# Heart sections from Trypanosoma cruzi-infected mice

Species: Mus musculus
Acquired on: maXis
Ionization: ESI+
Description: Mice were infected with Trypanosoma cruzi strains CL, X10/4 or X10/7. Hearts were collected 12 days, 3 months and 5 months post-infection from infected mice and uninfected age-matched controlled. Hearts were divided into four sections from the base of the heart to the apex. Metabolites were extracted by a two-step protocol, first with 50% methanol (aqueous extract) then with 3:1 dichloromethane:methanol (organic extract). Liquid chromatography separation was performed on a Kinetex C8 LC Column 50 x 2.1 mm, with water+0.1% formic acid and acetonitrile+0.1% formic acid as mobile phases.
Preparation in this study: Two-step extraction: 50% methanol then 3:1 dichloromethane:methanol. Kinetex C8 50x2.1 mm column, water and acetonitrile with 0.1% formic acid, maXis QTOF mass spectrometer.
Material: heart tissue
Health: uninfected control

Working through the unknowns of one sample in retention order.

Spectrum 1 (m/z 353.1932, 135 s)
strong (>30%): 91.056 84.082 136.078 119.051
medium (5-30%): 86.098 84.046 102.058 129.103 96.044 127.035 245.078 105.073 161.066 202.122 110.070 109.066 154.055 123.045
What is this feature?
By mass alone: 102.058 C4H8NO2+, 86.098 C5H12N+, 84.082 C5H10N+. Tentative formulas, best first: C14H29N2O8+ (87% of fragment height). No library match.

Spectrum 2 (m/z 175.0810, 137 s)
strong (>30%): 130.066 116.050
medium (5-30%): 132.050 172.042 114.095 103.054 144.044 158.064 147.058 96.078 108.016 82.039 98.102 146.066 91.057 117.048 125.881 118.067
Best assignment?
By mass alone: 82.039 C3H4N3+. No confident formula. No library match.

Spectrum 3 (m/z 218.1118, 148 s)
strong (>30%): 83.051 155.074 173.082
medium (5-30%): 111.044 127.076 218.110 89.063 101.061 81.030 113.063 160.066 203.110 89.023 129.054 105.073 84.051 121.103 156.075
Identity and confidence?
By mass alone: 89.023 C3H5O3+. No confident formula. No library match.

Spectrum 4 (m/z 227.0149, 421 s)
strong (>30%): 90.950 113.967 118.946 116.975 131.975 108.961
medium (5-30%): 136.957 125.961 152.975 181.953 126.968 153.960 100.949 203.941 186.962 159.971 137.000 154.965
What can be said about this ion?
Reads as inorganic or metal-containing ion. A better scan would help confirm this.
